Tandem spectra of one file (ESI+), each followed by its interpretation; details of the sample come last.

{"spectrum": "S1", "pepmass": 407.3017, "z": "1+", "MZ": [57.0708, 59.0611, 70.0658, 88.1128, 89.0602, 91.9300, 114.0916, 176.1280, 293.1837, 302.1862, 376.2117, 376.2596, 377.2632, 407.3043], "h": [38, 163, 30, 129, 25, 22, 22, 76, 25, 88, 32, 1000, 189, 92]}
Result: Losses from the precursor: CH5N to 376.2596. Low-mass fragments fit 88.1128 C5H14N+, 59.0611 C2H7N2+. Formula candidates: C22H39N4O3+ (score 0.12, explains 70%). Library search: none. tR 125 s.

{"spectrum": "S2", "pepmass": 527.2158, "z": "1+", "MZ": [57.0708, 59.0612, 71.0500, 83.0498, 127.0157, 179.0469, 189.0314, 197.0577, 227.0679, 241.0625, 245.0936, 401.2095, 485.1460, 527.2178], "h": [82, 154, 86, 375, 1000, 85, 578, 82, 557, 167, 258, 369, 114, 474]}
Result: Likely formula C22H40O10P2 ([M+H]+, ion C22H41O10P2+). Confidence 0.77. tR 138 s.
Peak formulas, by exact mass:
  527.2178 C22H41O10P2+ precursor
  401.2095 C20H34O6P+
  245.0936 C11H18O4P+
  241.0625 C11H14O4P+
  227.0679 C7H16O6P+
  197.0577 C6H14O5P+
  189.0314 C7H10O4P+
  179.0469 C6H12O4P+
  127.0157 C2H8O4P+
  83.0498 C5H7O+
  71.0500 C4H7O+
  57.0708 C4H9+
Possible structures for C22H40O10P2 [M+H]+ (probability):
  COP(=O)(OC)OCC(CO)(CO)COP(=O)(OC)Oc1ccc(C(C)(C)C)cc1C(C)(C)C (in silico) (0.14)
  none of these (0.86)

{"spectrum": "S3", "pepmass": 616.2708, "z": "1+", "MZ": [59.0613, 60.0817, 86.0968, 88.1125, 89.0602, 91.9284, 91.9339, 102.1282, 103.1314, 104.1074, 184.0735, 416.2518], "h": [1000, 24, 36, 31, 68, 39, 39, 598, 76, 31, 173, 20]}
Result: Low-mass fragments fit 102.1282 C6H16N+, 89.0602 C4H9O2+, 59.0613 C2H7N2+. Formula: undetermined. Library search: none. tR 157 s.

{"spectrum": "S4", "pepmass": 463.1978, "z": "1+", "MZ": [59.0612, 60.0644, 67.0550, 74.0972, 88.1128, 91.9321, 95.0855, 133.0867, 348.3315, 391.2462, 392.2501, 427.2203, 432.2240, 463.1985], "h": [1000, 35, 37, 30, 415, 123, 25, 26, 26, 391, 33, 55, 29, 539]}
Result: Low-mass fragments fit 88.1128 C5H14N+, 59.0612 C2H7N2+. Formula candidates: C19H33KN6O3P+ (score 0.14, explains 74%). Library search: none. tR 187 s.

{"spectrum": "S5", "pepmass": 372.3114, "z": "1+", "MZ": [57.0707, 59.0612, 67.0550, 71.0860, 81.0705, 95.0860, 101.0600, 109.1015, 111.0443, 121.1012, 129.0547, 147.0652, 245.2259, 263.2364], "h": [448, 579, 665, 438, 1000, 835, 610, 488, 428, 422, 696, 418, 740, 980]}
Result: Composition C21H42NO4+; not identified further. This scan alone may not settle the call. Confidence 0.95. tR 274 s.
Peak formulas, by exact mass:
  147.0652 C6H11O4+
  129.0547 C6H9O3+
  121.1012 C9H13+
  111.0443 C6H7O2+
  109.1015 C8H13+
  101.0600 C5H9O2+
  95.0860 C7H11+
  81.0705 C6H9+
  71.0860 C5H11+
  67.0550 C5H7+
  57.0707 C4H9+

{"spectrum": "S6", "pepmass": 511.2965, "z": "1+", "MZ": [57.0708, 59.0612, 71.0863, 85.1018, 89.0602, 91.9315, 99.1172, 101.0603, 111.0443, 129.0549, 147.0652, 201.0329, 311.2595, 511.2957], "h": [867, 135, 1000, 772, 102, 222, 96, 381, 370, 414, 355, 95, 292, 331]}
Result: Tentative composition C29H45NaO4P+. This ion alone may not settle the call. Confidence 0.67. tR 447 s.
Peak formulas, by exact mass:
  511.2957 C29H45NaO4P+ precursor
  99.1172 C7H15+
  85.1018 C6H13+
  71.0863 C5H11+
  57.0708 C4H9+

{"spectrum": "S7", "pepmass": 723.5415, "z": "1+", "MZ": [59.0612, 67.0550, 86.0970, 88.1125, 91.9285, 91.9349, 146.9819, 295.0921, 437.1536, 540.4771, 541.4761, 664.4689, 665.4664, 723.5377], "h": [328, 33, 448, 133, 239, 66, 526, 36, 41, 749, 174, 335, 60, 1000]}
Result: Losses from the precursor: C3H9N to 664.4689. Low-mass fragments fit 88.1125 C5H14N+, 86.0970 C5H12N+, 59.0612 C2H7N2+. Commonly read as 86.0970 (leucine or isoleucine immonium), though other structures fit. Formula candidates: C39H77N2NaO6P+ (score 0.16, explains 84%). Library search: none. tR 620 s.

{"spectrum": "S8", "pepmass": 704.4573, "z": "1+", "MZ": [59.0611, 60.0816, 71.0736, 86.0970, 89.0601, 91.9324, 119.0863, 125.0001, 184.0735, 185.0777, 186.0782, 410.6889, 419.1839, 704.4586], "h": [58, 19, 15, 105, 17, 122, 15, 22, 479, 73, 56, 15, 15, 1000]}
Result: Low-mass fragments fit 86.0970 C5H12N+, 59.0611 C2H7N2+. Formula: undetermined. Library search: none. tR 667 s.

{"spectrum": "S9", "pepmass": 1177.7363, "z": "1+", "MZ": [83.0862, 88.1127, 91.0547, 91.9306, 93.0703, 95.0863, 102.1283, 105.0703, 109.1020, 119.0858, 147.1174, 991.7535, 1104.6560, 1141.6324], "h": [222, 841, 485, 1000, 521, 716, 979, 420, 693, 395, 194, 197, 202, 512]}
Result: Low-mass fragments fit 147.1174 C11H15+, 119.0858 C9H11+, 109.1020 C8H13+, 105.0703 C8H9+, 102.1283 C6H16N+, 95.0863 C7H11+, 93.0703 C7H9+, 91.0547 C7H7+, 88.1127 C5H14N+, 83.0862 C6H11+. Commonly read as 91.0547 (benzyl or tropylium), though other structures fit. Formula: undetermined. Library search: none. tR 841 s.

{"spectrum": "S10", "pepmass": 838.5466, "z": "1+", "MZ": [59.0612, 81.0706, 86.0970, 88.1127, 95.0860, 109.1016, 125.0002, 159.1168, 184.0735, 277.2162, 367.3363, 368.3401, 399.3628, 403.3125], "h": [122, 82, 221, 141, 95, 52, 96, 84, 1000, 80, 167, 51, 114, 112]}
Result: Low-mass fragments fit 159.1168 C12H15+, 109.1016 C8H13+, 95.0860 C7H11+, 88.1127 C5H14N+, 86.0970 C5H12N+, 81.0706 C6H9+, 59.0612 C2H7N2+. Formula: undetermined. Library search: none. tR 856 s.

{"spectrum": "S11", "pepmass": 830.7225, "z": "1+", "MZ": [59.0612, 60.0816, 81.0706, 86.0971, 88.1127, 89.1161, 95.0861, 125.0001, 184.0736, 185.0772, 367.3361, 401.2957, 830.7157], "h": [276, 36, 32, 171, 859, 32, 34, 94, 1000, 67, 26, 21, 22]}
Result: Low-mass fragments fit 88.1127 C5H14N+, 86.0971 C5H12N+, 59.0612 C2H7N2+. Formula: undetermined. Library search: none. tR 882 s.

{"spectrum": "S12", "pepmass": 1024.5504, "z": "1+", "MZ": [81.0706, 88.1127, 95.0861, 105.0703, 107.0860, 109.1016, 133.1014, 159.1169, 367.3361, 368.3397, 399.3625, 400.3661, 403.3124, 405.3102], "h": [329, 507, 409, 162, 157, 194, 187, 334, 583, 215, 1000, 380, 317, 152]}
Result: Low-mass fragments fit 159.1169 C12H15+, 133.1014 C10H13+, 109.1016 C8H13+, 107.0860 C8H11+, 105.0703 C8H9+, 95.0861 C7H11+, 88.1127 C5H14N+, 81.0706 C6H9+. Formula: undetermined. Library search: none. tR 888 s.

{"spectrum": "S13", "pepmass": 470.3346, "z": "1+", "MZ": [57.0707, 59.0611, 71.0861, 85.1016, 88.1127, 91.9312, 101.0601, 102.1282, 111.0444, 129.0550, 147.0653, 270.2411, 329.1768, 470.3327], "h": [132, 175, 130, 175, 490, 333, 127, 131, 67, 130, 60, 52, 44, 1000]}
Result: Low-mass fragments fit 102.1282 C6H16N+, 88.1127 C5H14N+, 85.1016 C6H13+, 71.0861 C5H11+, 59.0611 C2H7N2+, 57.0707 C4H9+. Formula: undetermined. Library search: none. tR 1063 s.

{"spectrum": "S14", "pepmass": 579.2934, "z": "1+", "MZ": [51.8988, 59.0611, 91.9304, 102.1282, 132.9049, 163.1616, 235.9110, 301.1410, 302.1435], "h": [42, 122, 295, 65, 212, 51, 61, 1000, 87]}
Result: Tentative composition C32H44NaO8+. Confidence 0.75. tR 1121 s.
Peak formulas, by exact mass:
  301.1410 C16H22NaO4+

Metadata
Sample origin: Homo sapiens
Acquired on: Q-Exactive
Study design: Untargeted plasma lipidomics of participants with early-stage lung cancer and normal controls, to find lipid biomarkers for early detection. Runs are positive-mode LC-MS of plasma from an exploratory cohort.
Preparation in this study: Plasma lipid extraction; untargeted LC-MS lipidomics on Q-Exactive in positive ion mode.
Clinical group: early-stage lung cancer
Material: plasma
Method: positive mode LC-MS, Q-Exactive
Study: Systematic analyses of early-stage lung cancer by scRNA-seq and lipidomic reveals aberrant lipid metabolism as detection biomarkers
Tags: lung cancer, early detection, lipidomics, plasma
